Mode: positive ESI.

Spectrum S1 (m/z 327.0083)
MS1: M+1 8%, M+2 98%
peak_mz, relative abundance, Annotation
89.060, 32, 
98.985, 1000, 
133.086, 24, 
152.063, 22, 
153.070, 15, 
157.005, 13, 
174.992, 158, C3H9ClO4P+
182.034, 12, 
233.037, 15, 
251.000, 34, 
301.785, 62, 
Ion formula probably C9H19Cl3O4P+. Observed at 516 s. CE 40.
Ranked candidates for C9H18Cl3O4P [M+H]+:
- Tris(1-chloro-2-propyl)phosphate, CC(CCl)OP(=O)(OC(C)CCl)OC(C)CCl, p=30%
- Tris(2-chloropropyl) phosphate, CC(Cl)COP(=O)(OCC(C)Cl)OCC(C)Cl, p=4%
- other, p=66%

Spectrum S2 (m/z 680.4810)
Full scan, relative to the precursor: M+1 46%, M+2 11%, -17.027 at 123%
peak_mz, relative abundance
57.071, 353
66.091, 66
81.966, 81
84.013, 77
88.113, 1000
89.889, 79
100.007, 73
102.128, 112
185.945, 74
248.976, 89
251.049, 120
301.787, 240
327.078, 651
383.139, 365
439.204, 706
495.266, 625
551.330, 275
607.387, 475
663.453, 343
Ion formula probably C42H67NO4P+. Observed at 515 s. CE 40.

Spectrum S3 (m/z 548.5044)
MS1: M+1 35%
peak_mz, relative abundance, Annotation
57.071, 81, C4H9+
74.097, 57, 
88.113, 81, 
107.050, 1000, C7H7O+
149.060, 606, C9H9O2+
163.112, 155, C11H15O+
167.071, 162, C9H11O3+
301.791, 241, 
332.128, 71, 
344.259, 64, 
419.352, 191, 
Likely Irganox 1076, CCCCCCCCCCCCCCCCCCOC(=O)CCc1cc(C(C)(C)C)c(O)c(C(C)(C)C)c1 or a close isomer (C35H62O3, [M+NH4]+). Observed at 517 s. CE 40.
Ranked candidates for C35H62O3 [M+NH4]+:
- Irganox 1076, CCCCCCCCCCCCCCCCCCOC(=O)CCc1cc(C(C)(C)C)c(O)c(C(C)(C)C)c1, p=79%
- other, p=21%

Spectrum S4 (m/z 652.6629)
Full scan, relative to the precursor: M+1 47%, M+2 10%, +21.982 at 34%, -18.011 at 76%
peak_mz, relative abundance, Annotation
55.055, 53, C4H7+
56.050, 27, 
57.071, 118, C4H9+
59.061, 48, 
60.045, 194, C2H6NO+
67.055, 123, C5H7+
69.071, 94, C5H9+
70.066, 76, C4H8N+
71.086, 36, 
81.071, 111, C6H9+
83.087, 53, C6H11+
85.102, 33, 
88.077, 28, 
88.113, 1000, C5H14N+
95.086, 109, C7H11+
97.102, 28, 
102.129, 51, C6H16N+
109.102, 49, C8H13+
156.013, 21, 
174.129, 21, 
254.285, 39, 
266.285, 170, 
282.279, 35, 
284.296, 285, C18H38NO+
301.803, 56, 
302.307, 96, C18H40NO2+
310.307, 34, 
368.389, 190, 
443.936, 27, 
634.651, 574, 
652.657, 55, precursor
Probably Cer 42:0;O2, C42H85NO3, as [M+H]+. Observed at 517 s. CE 40.

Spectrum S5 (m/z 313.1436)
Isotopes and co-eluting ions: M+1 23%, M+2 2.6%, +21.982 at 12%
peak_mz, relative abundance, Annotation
57.071, 54, C4H9+
88.113, 26, 
91.055, 1000, C7H7+
93.950, 20, 
95.087, 33, 
149.023, 336, C8H5O3+
159.020, 49, 
215.083, 51, 
301.791, 44, 
Likely Benzyl butyl phthalate, CCCCOC(=O)c1ccccc1C(=O)OCc1ccccc1 or a close isomer (C19H20O4, [M+H]+). Observed at 515 s. CE 40.
Ranked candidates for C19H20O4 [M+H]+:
- Benzyl butyl phthalate, CCCCOC(=O)c1ccccc1C(=O)OCc1ccccc1, p=82%
- other, p=18%

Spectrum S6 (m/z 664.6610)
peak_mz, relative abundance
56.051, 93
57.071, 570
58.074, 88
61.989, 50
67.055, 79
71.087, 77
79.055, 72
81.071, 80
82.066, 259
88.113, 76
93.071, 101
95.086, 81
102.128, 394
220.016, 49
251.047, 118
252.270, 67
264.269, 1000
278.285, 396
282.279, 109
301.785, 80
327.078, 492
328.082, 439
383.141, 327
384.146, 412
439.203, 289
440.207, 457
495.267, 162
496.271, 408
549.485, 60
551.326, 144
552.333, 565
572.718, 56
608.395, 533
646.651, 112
Ion formula C43H86NO3+; adduct and structure open. A better scan would help confirm this. Much of the strong signal is not assigned to this ion. The spectrum may be mixed. Observed at 517 s. CE 40.

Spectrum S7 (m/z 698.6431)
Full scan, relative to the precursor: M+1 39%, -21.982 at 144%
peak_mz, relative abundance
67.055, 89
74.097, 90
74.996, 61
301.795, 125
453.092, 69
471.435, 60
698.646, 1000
Ion formula probably C44H85NNaO3+. This ion alone may not settle the call. Observed at 515 s. CE 40.

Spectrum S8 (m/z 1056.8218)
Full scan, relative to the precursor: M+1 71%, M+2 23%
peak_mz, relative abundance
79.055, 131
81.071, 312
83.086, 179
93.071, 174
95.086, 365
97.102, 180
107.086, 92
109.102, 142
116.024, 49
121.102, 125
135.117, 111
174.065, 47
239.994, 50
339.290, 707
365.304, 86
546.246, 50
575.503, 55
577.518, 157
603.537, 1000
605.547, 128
Fragments with one fitting formula: 121.102 C9H13+, 109.102 C8H13+, 107.086 C8H11+, 97.102 C7H13+, 95.086 C7H11+, 93.071 C7H9+, 83.086 C6H11+, 81.071 C6H9+, 79.055 C6H7+. No formula scored well. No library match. Observed at 516 s. CE 40.

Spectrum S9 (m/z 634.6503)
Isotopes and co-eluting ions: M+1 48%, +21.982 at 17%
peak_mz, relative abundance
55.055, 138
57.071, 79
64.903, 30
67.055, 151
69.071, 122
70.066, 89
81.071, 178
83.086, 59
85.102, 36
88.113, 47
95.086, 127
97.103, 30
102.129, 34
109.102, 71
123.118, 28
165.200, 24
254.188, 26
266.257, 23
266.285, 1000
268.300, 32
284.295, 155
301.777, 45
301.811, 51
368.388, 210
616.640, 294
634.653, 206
Ion formula C42H84NO2+; adduct and structure open. Observed at 516 s. CE 40.

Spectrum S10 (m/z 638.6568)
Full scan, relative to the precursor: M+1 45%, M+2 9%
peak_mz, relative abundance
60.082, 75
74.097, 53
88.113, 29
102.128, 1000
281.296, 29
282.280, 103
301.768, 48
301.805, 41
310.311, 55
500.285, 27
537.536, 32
Fragments with one fitting formula: 102.128 C6H16N+, 74.097 C4H12N+, 60.082 C3H10N+. Candidate ion formulas, none certain: C40H84N3O2+ (score 0.32, explains 68%). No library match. Observed at 517 s. CE 40.

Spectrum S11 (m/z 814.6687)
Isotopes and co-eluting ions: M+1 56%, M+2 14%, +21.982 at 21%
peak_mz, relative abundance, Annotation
57.071, 249, C4H9+
67.055, 182, C5H7+
69.071, 349, C5H9+
71.087, 101, C5H11+
79.055, 87, C6H7+
81.071, 315, C6H9+
83.086, 326, C6H11+
86.097, 126, C5H12N+
93.070, 91, C7H9+
95.086, 205, C7H11+
97.066, 82, C6H9O+
97.102, 222, C7H13+
109.102, 131, C8H13+
121.102, 97, C9H13+
125.001, 98, C2H6O4P+
135.117, 90, C10H15+
184.074, 387, C5H15NO4P+
266.286, 95, C18H36N+
277.238, 78, 
279.268, 103, 
364.261, 279, 
368.228, 91, 
392.292, 254, 
423.385, 872, C27H51O3+
451.414, 1000, 
462.264, 70, C22H41NO7P+
521.755, 73, 
603.579, 84, 
724.806, 81, 
Ion formula C47H93NO7P+; adduct and structure open. Likely class: Glycerophospholipids. Observed at 514 s. CE 40.

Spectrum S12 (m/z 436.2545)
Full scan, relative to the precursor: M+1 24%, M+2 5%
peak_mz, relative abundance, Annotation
69.034, 133, C4H5O+
74.892, 13, 
109.937, 14, 
113.060, 1000, C6H9O2+
128.835, 16, 
225.959, 14, 
301.780, 20, 
[M+NH4]+ of C20H34O9; best candidate, uncertain: C=C(C)C(=O)OCCOCCOCCOCCOCCOCCOC(=O)C(=C)C. Observed at 515 s. CE 40.
Ranked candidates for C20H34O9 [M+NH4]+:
- C=C(C)C(=O)OCCOCCOCCOCCOCCOCCOC(=O)C(=C)C, p=68%
- other, p=32%

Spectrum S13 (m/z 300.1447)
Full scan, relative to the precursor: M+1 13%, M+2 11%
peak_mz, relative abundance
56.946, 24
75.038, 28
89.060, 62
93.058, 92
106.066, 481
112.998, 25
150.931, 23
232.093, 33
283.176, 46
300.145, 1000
Fragments with one fitting formula: 106.066 C7H8N+, 89.060 C4H9O2+. Candidate ion formulas, none certain: C14H22NO6+ (score 0.47, explains 55%). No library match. Observed at 515 s. CE 40.

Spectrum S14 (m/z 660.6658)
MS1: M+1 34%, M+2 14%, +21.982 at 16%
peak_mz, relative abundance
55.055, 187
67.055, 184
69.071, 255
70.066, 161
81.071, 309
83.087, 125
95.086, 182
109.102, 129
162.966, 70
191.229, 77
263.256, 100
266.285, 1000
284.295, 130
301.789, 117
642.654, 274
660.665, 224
Ion formula C44H86NO2+; adduct and structure open. Observed at 515 s. CE 40.

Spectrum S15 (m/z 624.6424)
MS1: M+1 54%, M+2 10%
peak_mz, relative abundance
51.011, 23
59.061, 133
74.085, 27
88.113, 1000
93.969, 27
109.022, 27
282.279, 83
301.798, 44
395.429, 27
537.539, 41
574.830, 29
Fragments with one fitting formula: 88.113 C5H14N+, 59.061 C2H7N2+. Candidate ion formulas, none certain: C44H82N+ (score 0.18, explains 33%). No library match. Observed at 517 s. CE 40.

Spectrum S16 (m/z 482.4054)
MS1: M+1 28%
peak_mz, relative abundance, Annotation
66.973, 118, 
88.113, 163, 
89.061, 923, 
113.061, 132, C6H9O2+
133.087, 470, 
177.113, 223, 
265.909, 105, 
283.175, 1000, 
301.799, 167, 
308.206, 108, 
Likely formula C25H52O7 ([M+NH4]+, ion C25H56NO7+). Observed at 516 s. CE 40.
Ranked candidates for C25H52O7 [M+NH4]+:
- CCCCCCCCCCCCCOCCOCCOCCOCCOCCOCCO, p=28%
- CCCCCCCCCCCC(C)OCCOCCOCCOCCOCCOCCO (in silico), p=6%
- other, p=66%

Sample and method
Sample origin: Homo sapiens
Acquired on: Thermo Q Exactive HF hybrid Orbitrap
Strain: A549
Treatment: mock infection (DMEM only)
Time: 4 days
Material: A549 cells
Dataset: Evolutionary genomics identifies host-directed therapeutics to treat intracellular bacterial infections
